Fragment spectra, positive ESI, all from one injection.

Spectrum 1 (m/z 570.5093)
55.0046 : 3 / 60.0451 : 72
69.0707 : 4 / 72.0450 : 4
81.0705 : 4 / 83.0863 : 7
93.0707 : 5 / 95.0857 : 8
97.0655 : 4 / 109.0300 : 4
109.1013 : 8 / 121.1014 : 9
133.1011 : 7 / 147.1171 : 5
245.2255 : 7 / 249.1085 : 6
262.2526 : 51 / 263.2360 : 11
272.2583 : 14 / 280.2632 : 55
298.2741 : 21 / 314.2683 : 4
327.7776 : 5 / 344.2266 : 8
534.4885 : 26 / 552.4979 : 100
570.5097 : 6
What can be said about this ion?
Likely formula C34H67NO5 ([M+H]+, ion C34H68NO5+). RT 441 s.
Peak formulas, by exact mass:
  570.5097 C34H68NO5+ precursor
  552.4979 C34H66NO4+ loss of H2O
  534.4885 C34H64NO3+ loss of 2 H2O
  298.2741 C18H36NO2+
  280.2632 C18H34NO+
  272.2583 C16H34NO2+
  262.2526 C18H32N+
  147.1171 C11H15+
  133.1011 C10H13+
  121.1014 C9H13+
  109.1013 C8H13+
  97.0655 C6H9O+
  95.0857 C7H11+
  93.0707 C7H9+
  83.0863 C6H11+
  81.0705 C6H9+
  69.0707 C5H9+
  60.0451 C2H6NO+

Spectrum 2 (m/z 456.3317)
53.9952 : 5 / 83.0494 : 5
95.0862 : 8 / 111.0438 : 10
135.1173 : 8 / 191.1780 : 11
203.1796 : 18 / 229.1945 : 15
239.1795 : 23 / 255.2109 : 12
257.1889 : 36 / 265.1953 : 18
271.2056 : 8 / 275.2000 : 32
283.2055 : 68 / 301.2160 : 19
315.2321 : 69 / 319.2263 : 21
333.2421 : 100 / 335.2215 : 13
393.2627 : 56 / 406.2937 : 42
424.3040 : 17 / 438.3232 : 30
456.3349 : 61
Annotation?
Ion formula probably C25H46NO6+. Much of the strong signal is not assigned to this ion. RT 440 s.

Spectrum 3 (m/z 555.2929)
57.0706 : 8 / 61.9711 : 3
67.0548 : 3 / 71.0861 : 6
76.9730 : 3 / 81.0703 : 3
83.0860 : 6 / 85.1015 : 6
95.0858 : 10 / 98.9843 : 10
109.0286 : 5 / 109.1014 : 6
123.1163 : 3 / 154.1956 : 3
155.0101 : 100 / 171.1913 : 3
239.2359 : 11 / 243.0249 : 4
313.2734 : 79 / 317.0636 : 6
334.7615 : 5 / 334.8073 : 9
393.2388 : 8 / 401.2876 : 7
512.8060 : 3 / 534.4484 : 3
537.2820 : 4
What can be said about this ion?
Tentatively the lipid LPI 16:0 (C25H49O12P, [M+H-H2O]+). RT 414 s.
Peak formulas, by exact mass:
  317.0636 C9H18O10P+
  313.2734 C19H37O3+
  155.0101 C3H8O5P+
  109.1014 C8H13+
  109.0286 C6H5O2+
  98.9843 H4O4P+
  95.0858 C7H11+
  85.1015 C6H13+
  83.0860 C6H11+
  71.0861 C5H11+
  57.0706 C4H9+

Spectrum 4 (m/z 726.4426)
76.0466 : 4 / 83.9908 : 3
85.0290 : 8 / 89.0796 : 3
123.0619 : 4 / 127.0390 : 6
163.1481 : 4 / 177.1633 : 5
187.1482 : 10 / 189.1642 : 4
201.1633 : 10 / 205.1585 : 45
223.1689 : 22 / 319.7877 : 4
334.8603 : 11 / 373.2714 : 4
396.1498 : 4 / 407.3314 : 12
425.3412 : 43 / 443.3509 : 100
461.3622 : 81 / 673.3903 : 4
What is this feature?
Ion formula probably C38H64NO12+. RT 421 s.
Peak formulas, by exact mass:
  461.3622 C29H49O4+
  425.3412 C29H45O2+
  407.3314 C29H43O+
  223.1689 C14H23O2+
  205.1585 C14H21O+
  201.1633 C15H21+
  187.1482 C14H19+
  177.1633 C13H21+
  127.0390 C6H7O3+
  85.0290 C4H5O2+

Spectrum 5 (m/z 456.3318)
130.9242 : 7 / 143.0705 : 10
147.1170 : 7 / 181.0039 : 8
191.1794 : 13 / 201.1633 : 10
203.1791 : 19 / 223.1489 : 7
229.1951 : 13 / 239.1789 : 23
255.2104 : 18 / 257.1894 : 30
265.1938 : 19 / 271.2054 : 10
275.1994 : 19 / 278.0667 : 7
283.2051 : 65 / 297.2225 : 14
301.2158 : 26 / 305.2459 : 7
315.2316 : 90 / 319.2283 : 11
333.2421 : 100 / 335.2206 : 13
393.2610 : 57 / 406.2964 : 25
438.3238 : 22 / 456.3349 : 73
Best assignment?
Ion formula probably C25H46NO6+. Much of the strong signal is not assigned to this ion. RT 435 s.

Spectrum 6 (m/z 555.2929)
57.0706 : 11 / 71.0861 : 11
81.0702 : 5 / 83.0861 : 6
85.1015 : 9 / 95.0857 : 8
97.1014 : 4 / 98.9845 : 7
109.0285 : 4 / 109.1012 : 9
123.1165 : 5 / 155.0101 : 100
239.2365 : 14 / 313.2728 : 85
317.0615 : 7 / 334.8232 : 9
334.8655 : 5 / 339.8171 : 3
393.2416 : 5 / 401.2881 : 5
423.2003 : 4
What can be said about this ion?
Tentatively the lipid LPI 16:0 (C25H49O12P, [M+H-H2O]+). RT 413 s.
Peak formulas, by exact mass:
  423.2003 C15H36O11P+ loss of C10H12
  393.2416 C19H38O6P+ loss of C6H10O5
  155.0101 C3H8O5P+
  123.1165 C9H15+
  109.1012 C8H13+
  98.9845 H4O4P+
  97.1014 C7H13+
  95.0857 C7H11+
  85.1015 C6H13+
  83.0861 C6H11+
  81.0702 C6H9+
  71.0861 C5H11+
  57.0706 C4H9+

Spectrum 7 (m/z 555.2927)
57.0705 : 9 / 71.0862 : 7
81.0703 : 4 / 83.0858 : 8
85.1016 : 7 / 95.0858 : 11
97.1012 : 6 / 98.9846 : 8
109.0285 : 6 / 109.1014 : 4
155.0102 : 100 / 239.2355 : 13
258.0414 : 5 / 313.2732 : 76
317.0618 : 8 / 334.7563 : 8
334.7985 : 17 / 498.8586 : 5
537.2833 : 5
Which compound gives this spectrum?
Tentatively the lipid LPI 16:0 (C25H49O12P, [M+H-H2O]+). RT 418 s.
Peak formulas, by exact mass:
  537.2833 C25H46O10P+ loss of H2O
  155.0102 C3H8O5P+
  109.1014 C8H13+
  109.0285 C6H5O2+
  98.9846 H4O4P+
  97.1012 C7H13+
  95.0858 C7H11+
  85.1016 C6H13+
  83.0858 C6H11+
  81.0703 C6H9+
  71.0862 C5H11+
  57.0705 C4H9+

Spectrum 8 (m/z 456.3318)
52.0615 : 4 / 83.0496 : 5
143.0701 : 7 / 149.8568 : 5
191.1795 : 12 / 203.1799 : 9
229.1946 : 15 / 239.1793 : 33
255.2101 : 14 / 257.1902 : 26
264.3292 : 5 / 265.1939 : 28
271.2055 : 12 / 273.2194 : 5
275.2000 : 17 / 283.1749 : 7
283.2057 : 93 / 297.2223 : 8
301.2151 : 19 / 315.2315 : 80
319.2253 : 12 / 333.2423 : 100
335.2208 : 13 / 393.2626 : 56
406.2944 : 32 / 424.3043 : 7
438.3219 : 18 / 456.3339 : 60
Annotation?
Ion formula probably C25H46NO6+. Much of the strong signal is not assigned to this ion. RT 436 s.

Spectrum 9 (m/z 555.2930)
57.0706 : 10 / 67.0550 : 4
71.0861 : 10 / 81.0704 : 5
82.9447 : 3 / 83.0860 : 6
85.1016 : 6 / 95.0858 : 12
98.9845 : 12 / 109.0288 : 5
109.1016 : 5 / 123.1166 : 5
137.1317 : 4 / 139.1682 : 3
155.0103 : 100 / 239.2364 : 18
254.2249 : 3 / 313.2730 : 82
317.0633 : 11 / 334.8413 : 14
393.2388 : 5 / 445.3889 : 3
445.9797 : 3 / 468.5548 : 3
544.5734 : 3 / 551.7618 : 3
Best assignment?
Tentatively the lipid LPI 16:0 (C25H49O12P, [M+H-H2O]+). RT 414 s.
Peak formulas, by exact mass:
  317.0633 C9H18O10P+
  155.0103 C3H8O5P+
  123.1166 C9H15+
  109.1016 C8H13+
  109.0288 C6H5O2+
  98.9845 H4O4P+
  95.0858 C7H11+
  85.1016 C6H13+
  83.0860 C6H11+
  81.0704 C6H9+
  71.0861 C5H11+
  57.0706 C4H9+

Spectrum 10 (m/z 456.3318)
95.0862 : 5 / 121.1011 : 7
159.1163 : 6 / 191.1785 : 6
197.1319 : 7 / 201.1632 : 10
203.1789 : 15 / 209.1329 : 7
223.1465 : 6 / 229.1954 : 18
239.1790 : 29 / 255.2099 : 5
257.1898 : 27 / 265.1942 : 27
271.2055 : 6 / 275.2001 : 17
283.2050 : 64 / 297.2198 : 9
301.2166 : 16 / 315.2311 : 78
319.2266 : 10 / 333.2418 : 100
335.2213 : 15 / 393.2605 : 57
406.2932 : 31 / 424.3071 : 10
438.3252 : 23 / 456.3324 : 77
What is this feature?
Ion formula probably C25H46NO6+. Much of the strong signal is not assigned to this ion. RT 438 s.

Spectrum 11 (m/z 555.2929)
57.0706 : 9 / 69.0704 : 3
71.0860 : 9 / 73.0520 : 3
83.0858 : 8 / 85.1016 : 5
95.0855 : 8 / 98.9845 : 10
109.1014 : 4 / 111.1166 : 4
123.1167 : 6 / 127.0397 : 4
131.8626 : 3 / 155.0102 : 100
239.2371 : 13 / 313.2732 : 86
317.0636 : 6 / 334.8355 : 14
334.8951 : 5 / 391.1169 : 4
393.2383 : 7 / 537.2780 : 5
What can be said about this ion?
Tentatively the lipid LPI 16:0 (C25H49O12P, [M+H-H2O]+). RT 416 s.
Peak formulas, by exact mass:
  317.0636 C9H18O10P+
  239.2371 C16H31O+
  155.0102 C3H8O5P+
  123.1167 C9H15+
  109.1014 C8H13+
  98.9845 H4O4P+
  95.0855 C7H11+
  85.1016 C6H13+
  83.0858 C6H11+
  71.0860 C5H11+
  57.0706 C4H9+

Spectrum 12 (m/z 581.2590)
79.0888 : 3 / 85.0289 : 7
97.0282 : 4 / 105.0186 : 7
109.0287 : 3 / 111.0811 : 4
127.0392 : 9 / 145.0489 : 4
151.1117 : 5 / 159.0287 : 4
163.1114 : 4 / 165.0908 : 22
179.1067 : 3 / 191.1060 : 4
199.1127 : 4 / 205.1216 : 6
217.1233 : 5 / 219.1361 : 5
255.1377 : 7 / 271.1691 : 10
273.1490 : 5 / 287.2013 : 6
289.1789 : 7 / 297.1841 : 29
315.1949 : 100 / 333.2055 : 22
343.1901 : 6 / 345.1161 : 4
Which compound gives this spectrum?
Likely formula C29H40O12 ([M+H]+, ion C29H41O12+). RT 422 s.

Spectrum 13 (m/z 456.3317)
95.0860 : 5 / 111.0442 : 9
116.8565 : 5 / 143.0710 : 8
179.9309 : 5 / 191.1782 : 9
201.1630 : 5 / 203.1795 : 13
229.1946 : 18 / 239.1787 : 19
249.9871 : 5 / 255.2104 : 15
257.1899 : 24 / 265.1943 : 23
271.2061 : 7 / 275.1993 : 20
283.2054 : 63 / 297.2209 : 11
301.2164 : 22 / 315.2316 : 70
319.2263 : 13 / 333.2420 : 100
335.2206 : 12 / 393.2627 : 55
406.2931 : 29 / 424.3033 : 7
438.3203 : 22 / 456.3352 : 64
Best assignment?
Ion formula probably C25H46NO6+. Much of the strong signal is not assigned to this ion. RT 437 s.

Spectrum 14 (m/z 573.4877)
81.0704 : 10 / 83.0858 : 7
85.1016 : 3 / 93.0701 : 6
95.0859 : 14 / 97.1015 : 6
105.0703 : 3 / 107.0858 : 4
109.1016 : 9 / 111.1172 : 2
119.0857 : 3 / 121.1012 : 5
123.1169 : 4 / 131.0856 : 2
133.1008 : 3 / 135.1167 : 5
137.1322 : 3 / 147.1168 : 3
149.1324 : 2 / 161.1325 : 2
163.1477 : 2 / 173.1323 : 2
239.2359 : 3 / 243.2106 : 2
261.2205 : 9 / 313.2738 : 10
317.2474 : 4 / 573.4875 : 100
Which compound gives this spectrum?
Ion formula probably C37H65O4+. RT 441 s.
Peak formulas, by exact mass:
  573.4875 C37H65O4+ precursor
  317.2474 C21H33O2+
  313.2738 C19H37O3+
  243.2106 C18H27+
  173.1323 C13H17+
  163.1477 C12H19+
  161.1325 C12H17+
  149.1324 C11H17+
  147.1168 C11H15+
  137.1322 C10H17+
  135.1167 C10H15+
  133.1008 C10H13+
  131.0856 C10H11+
  123.1169 C9H15+
  121.1012 C9H13+
  119.0857 C9H11+
  111.1172 C8H15+
  109.1016 C8H13+
  107.0858 C8H11+
  105.0703 C8H9+
  97.1015 C7H13+
  95.0859 C7H11+
  93.0701 C7H9+
  85.1016 C6H13+
  83.0858 C6H11+
  81.0704 C6H9+

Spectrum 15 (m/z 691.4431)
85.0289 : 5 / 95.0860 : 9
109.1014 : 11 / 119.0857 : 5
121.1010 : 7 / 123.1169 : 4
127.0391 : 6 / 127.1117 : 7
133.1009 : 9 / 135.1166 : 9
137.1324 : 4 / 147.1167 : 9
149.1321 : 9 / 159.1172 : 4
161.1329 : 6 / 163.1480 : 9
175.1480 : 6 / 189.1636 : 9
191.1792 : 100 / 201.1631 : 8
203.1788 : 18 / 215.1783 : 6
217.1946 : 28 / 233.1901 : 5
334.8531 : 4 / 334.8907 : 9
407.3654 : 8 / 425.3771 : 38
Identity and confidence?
By mass alone: 163.1480 C12H19+, 161.1329 C12H17+, 147.1167 C11H15+, 135.1166 C10H15+, 133.1009 C10H13+, 127.0391 C6H7O3+, 121.1010 C9H13+, 109.1014 C8H13+, 95.0860 C7H11+. No confident formula. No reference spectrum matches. RT 430 s.

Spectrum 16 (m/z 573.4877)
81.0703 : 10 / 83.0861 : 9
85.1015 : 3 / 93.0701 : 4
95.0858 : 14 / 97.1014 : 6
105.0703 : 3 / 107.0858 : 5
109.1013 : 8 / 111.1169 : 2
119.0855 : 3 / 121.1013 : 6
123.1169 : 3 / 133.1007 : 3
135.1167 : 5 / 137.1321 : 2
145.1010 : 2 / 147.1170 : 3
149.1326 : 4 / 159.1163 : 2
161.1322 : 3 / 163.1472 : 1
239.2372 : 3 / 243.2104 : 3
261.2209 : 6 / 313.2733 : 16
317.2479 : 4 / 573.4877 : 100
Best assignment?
Ion formula probably C37H65O4+. RT 440 s.
Peak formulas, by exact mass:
  573.4877 C37H65O4+ precursor
  317.2479 C21H33O2+
  313.2733 C19H37O3+
  243.2104 C18H27+
  239.2372 C16H31O+
  161.1322 C12H17+
  159.1163 C12H15+
  149.1326 C11H17+
  147.1170 C11H15+
  145.1010 C11H13+
  137.1321 C10H17+
  135.1167 C10H15+
  133.1007 C10H13+
  123.1169 C9H15+
  121.1013 C9H13+
  119.0855 C9H11+
  111.1169 C8H15+
  109.1013 C8H13+
  107.0858 C8H11+
  105.0703 C8H9+
  97.1014 C7H13+
  95.0858 C7H11+
  93.0701 C7H9+
  85.1015 C6H13+
  83.0861 C6H11+
  81.0703 C6H9+

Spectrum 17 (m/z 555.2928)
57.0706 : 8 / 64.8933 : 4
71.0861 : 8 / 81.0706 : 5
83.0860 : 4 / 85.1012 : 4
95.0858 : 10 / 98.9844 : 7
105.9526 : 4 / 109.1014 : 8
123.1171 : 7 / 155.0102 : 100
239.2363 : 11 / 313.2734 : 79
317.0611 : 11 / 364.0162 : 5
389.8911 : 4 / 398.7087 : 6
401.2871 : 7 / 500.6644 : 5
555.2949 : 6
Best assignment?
Tentatively the lipid LPI 16:0 (C25H49O12P, [M+H-H2O]+). RT 418 s.
Peak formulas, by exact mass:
  555.2949 C25H48O11P+ precursor
  313.2734 C19H37O3+
  155.0102 C3H8O5P+
  123.1171 C9H15+
  109.1014 C8H13+
  98.9844 H4O4P+
  95.0858 C7H11+
  81.0706 C6H9+
  71.0861 C5H11+
  57.0706 C4H9+

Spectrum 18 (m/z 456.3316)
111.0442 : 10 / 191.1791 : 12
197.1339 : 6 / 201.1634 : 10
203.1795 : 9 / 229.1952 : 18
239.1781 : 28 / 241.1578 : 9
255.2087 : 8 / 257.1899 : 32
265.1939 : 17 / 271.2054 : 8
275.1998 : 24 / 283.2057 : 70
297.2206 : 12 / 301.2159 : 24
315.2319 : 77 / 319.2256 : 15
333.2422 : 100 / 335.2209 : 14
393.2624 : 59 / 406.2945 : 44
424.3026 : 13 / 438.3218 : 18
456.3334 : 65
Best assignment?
Ion formula probably C25H46NO6+. Much of the strong signal is not assigned to this ion. RT 439 s.

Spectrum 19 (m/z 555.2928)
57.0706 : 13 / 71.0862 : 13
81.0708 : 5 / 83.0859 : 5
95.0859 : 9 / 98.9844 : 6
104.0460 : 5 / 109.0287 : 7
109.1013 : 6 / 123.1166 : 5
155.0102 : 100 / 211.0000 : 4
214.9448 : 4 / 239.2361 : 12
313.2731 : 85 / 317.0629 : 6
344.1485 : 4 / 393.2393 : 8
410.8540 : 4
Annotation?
Tentatively the lipid LPI 16:0 (C25H49O12P, [M+H-H2O]+). RT 417 s.
Peak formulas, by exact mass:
  317.0629 C9H18O10P+
  155.0102 C3H8O5P+
  123.1166 C9H15+
  109.1013 C8H13+
  109.0287 C6H5O2+
  98.9844 H4O4P+
  95.0859 C7H11+
  83.0859 C6H11+
  81.0708 C6H9+
  71.0862 C5H11+
  57.0706 C4H9+

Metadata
Organism: Thymus praecox
Acquired on: Orbitrap Fusion
This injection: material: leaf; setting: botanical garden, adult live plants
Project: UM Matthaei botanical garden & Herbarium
Tags: Plant peptides
